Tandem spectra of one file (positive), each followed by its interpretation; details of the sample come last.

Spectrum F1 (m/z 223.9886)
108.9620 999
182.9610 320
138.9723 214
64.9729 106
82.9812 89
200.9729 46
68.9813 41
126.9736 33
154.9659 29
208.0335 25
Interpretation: Reads as inorganic or metal-containing ion. Estimated probability 0.80. Retention 0.6 min.

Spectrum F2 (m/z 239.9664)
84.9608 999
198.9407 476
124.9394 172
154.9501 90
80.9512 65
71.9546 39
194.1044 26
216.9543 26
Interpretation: Reads as inorganic or metal-containing ion. Estimated probability 0.80. Retention 0.6 min.

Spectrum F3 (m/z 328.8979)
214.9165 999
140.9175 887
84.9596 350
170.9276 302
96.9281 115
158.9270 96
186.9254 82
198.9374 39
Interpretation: Reads as inorganic or metal-containing ion. Estimated probability 0.80. Retention 0.6 min.

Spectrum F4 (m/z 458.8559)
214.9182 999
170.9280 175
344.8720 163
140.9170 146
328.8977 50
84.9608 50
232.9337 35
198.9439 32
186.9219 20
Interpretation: Reads as inorganic or metal-containing ion. Estimated probability 0.80. Retention 0.6 min.

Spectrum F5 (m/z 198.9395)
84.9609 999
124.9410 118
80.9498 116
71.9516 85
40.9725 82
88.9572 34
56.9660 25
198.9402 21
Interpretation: Reads as inorganic or metal-containing ion. Estimated probability 0.80. Retention 0.6 min.

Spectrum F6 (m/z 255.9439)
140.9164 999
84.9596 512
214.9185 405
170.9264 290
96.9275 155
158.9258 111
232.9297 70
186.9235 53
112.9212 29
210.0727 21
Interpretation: Reads as inorganic or metal-containing ion. Estimated probability 0.80. Retention 0.6 min.

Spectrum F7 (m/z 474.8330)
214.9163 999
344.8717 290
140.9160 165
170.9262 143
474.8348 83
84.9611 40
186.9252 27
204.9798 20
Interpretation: Reads as inorganic or metal-containing ion. Estimated probability 0.80. Retention 0.6 min.

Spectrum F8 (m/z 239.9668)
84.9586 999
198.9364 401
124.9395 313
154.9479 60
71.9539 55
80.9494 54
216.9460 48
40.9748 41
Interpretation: Reads as inorganic or metal-containing ion. Estimated probability 0.80. Retention 0.6 min.

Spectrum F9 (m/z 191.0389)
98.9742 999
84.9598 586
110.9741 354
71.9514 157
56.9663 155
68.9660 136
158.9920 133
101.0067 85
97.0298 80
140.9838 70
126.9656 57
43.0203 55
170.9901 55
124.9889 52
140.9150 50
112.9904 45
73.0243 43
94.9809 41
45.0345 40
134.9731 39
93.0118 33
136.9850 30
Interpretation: Likely calcium adduct ion: CaC6H14NOCl+. Estimated probability 0.64. Retention 0.6 min.

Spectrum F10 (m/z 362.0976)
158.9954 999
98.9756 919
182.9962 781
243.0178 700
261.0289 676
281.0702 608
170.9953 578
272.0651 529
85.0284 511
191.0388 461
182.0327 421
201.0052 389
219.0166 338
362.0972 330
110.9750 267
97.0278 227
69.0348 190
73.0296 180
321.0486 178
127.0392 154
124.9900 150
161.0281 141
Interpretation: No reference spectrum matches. Formula: undetermined. Neutral losses: C6H12O6 to 182.0327. Low-mass fragments fit 85.0284 C4H5O2+, 73.0296 C3H5O2+. Retention 0.6 min.

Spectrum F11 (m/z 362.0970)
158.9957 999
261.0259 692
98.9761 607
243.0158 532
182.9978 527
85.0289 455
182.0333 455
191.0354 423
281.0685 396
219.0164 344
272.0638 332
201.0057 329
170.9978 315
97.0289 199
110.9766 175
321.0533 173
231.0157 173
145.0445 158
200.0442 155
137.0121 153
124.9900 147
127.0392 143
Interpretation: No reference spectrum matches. Formula: undetermined. Neutral losses: C6H10O5 to 200.0442, C6H12O6 to 182.0333. Low-mass fragments fit 97.0289 C5H5O2+, 85.0289 C4H5O2+. Retention 0.7 min.

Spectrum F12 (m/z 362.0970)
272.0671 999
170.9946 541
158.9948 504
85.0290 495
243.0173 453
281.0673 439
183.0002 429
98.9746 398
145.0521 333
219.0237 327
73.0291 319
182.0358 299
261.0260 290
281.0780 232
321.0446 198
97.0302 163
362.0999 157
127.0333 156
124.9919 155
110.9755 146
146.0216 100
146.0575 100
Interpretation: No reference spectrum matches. Formula: undetermined. Low-mass fragments fit 85.0290 C4H5O2+, 73.0291 C3H5O2+. Retention 0.7 min.

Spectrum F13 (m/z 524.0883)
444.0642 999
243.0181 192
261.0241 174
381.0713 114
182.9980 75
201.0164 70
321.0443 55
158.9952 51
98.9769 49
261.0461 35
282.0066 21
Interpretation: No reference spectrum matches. Tentative formulas, best first: C26H17F3N3O4S+ (100% of fragment height). Retention 0.8 min.

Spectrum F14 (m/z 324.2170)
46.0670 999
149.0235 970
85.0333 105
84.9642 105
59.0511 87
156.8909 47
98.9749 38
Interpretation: Ion C18H30NO4+, likely [M+NH4]+ of C18H26O4; structure open. Some main peaks are unassigned, so the spectrum may be mixed. Retention 0.9 min.

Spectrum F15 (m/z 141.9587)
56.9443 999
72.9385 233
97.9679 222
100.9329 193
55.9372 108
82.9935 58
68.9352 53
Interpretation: Reads as inorganic or metal-containing ion. Estimated probability 0.80. Retention 0.9 min.

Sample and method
Instrument: TripleTOF 5600
Run details: run type: pooled QC; method: positive mode, TripleTOF 5600
Project: Nitrogen deposition soil samples
Keywords: untargeted soil metabolomics
MassIVE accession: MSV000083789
